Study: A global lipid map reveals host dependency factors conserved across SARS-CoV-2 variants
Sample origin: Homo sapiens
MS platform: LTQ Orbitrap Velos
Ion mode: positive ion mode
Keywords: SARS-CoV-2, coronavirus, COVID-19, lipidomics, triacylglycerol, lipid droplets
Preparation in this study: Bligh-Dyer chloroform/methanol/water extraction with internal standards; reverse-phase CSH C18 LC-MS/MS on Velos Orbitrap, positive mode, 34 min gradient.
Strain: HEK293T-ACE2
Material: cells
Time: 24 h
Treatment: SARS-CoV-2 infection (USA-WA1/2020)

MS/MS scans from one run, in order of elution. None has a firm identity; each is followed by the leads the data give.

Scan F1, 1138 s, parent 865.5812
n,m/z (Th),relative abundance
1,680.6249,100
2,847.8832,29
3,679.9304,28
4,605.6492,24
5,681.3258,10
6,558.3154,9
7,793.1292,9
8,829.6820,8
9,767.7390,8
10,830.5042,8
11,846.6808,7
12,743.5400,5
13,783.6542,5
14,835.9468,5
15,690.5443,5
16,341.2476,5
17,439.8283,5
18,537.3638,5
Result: Probably PI 36:1, C45H85O13P, as [M+H]+. This ion alone may not settle the call.
Annotated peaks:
- m/z 537.3638 C27H53O10+

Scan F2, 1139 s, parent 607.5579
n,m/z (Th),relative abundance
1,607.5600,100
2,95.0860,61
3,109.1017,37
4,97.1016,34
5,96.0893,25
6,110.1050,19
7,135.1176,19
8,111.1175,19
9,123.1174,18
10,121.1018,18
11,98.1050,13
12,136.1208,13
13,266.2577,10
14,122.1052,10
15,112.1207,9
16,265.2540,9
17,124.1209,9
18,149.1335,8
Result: Tentative composition C39H73O4+.

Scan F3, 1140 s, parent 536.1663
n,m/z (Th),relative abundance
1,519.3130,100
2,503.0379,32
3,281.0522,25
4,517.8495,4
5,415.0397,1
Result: Reads as siloxane background ion. This scan alone may not settle the call.

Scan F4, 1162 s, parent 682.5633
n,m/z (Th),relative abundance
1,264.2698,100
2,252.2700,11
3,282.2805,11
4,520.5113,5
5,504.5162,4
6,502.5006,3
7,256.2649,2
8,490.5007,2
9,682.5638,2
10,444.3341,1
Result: Probably HexCer 34:1;O2, C40H77NO8, as [M+H-H2O]+.
Annotated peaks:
- m/z 682.5638 C40H76NO7+ precursor
- m/z 520.5113 C34H66NO2+
- m/z 504.5162 C34H66NO+
- m/z 282.2805 C18H36NO+
- m/z 264.2698 C18H34N+
- m/z 252.2700 C17H34N+

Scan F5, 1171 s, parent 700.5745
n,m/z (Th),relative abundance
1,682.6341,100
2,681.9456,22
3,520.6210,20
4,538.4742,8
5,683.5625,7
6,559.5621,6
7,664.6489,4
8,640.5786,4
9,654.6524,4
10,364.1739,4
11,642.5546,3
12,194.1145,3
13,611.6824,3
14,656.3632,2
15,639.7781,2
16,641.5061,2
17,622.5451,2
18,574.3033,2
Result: Tentative composition C40H78NO8+. Some main peaks are unassigned, so the spectrum may be mixed.

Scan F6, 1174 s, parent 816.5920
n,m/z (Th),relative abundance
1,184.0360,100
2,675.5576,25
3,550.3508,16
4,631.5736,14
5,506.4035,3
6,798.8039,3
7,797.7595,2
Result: Tentative composition C48H83NO7P+. This scan alone may not settle the call.

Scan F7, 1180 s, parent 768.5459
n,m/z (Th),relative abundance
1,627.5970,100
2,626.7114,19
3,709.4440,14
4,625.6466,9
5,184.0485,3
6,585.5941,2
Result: Probably PE 38:5, C43H76NO8P, as [M+H]+. What was isolated is the M+2 isotope of that ion.

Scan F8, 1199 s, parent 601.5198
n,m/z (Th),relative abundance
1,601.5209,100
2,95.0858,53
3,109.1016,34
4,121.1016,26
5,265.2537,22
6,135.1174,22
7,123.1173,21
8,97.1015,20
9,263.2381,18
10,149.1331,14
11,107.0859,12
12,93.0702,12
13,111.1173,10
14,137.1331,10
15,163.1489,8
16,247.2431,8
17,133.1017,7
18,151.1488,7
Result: C39H69O4+; most likely C39H70O5 as [M+H-H2O]+. No structure assigned.
Annotated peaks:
- m/z 601.5209 C39H69O4+ precursor
- m/z 265.2537 C18H33O+
- m/z 263.2381 C18H31O+
- m/z 247.2431 C18H31+
- m/z 163.1489 C12H19+
- m/z 151.1488 C11H19+
- m/z 149.1331 C11H17+
- m/z 137.1331 C10H17+
- m/z 135.1174 C10H15+
- m/z 133.1017 C10H13+
- m/z 123.1173 C9H15+
- m/z 121.1016 C9H13+
- m/z 111.1173 C8H15+
- m/z 109.1016 C8H13+
- m/z 107.0859 C8H11+
- m/z 97.1015 C7H13+
- m/z 95.0858 C7H11+
- m/z 93.0702 C7H9+

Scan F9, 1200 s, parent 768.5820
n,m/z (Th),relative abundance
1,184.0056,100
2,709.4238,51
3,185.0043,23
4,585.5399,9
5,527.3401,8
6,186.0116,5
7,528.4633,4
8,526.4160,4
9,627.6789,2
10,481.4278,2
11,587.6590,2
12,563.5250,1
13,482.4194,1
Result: Tentative composition C44H81NO7P+. What was isolated is the M+2 isotope of that ion.

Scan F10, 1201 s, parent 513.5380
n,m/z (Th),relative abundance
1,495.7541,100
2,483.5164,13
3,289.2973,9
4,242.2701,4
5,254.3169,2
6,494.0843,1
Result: Reads as inorganic or metal-containing ion.

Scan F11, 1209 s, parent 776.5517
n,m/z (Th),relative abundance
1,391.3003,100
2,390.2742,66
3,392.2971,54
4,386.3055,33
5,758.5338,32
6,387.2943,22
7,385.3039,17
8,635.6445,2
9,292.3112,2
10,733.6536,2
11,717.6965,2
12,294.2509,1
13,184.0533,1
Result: Tentative composition C45H77NO7P+. What was isolated is the M+2 isotope of that ion.

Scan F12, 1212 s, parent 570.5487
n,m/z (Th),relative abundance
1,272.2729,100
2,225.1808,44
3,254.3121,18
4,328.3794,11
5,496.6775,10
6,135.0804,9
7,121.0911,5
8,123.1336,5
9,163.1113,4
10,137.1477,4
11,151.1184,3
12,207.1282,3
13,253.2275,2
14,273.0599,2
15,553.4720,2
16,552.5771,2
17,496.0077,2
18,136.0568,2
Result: Tentative composition C35H72NO4+. This scan alone may not settle the call.
Annotated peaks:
- m/z 135.0804 C9H11O+

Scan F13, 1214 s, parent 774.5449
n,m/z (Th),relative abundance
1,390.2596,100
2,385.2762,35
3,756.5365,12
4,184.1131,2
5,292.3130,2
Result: Tentative composition C45H77NO7P+.

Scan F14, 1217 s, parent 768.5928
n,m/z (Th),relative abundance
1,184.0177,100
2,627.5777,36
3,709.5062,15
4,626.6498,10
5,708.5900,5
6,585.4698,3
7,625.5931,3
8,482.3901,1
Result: Tentative composition C44H83NO7P+. This scan alone may not settle the call. Some main peaks are unassigned, so the spectrum may be mixed.

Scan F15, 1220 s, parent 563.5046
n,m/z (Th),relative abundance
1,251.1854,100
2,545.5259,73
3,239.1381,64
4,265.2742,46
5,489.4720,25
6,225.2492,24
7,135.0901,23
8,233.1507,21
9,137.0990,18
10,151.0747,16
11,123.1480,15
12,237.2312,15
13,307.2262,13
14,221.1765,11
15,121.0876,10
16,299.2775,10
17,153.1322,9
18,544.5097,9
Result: Composition C36H67O4+; not identified further. This scan alone may not settle the call. Some main peaks are unassigned, so the spectrum may be mixed.

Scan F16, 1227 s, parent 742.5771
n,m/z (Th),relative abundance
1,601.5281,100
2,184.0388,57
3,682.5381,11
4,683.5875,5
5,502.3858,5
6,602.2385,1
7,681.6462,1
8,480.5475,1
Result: Tentative composition C42H81NO7P+. This scan alone may not settle the call.

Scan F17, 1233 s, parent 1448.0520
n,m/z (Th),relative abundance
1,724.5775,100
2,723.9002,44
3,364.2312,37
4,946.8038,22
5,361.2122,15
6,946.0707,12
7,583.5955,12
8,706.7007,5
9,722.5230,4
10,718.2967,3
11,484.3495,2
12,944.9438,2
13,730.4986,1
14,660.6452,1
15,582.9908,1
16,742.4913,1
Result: Tentative composition C82H149N2O14P2+. This ion alone may not settle the call. Some main peaks are unassigned, so the spectrum may be mixed.

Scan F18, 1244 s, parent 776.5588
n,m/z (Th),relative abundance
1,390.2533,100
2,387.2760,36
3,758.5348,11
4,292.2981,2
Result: Composition C45H79NO7P+; not identified further. This scan alone may not settle the call.

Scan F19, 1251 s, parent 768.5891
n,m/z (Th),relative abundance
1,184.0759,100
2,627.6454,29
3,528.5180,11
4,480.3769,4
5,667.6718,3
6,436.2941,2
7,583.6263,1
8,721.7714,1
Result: Tentative composition C42H84NNaO7P+.
Annotated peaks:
- m/z 528.5180 C36H66NO+
- m/z 184.0759 C12H10NO+

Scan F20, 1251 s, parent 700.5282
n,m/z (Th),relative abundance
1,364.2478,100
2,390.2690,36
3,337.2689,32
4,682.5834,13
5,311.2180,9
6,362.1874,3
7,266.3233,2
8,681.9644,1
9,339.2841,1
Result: Composition C39H75NO7P+; not identified further. This scan alone may not settle the call.

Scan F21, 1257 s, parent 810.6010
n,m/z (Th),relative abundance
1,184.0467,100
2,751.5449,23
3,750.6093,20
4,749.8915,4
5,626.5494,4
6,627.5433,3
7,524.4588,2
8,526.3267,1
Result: Composition C46H85NO8P+; not identified further. This scan alone may not settle the call.

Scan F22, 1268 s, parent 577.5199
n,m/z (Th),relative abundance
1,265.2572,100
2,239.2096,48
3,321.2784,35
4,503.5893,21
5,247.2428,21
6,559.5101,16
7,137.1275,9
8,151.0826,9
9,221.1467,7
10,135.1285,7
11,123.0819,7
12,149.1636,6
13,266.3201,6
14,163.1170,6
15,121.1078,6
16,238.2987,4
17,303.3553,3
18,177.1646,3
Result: Tentative composition C37H69O4+. Some main peaks are unassigned, so the spectrum may be mixed.

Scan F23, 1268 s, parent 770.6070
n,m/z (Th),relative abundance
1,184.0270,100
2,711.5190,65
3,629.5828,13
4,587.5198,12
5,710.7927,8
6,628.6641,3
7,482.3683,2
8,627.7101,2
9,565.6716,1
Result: Tentative composition C44H85NO7P+.

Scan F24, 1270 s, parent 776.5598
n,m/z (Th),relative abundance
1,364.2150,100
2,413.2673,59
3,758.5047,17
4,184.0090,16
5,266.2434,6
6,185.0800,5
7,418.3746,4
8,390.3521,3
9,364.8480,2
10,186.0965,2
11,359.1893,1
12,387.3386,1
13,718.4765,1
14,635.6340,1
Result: Composition C45H79NO7P+; not identified further. This scan alone may not settle the call.

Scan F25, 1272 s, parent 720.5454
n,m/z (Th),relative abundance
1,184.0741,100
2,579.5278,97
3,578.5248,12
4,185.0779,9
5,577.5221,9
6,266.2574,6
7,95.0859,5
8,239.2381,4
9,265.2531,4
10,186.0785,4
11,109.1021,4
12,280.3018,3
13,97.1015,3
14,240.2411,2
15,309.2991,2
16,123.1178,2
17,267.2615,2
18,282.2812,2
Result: Tentative composition C39H77NO8P+. What was isolated is the M+2 isotope of that ion.
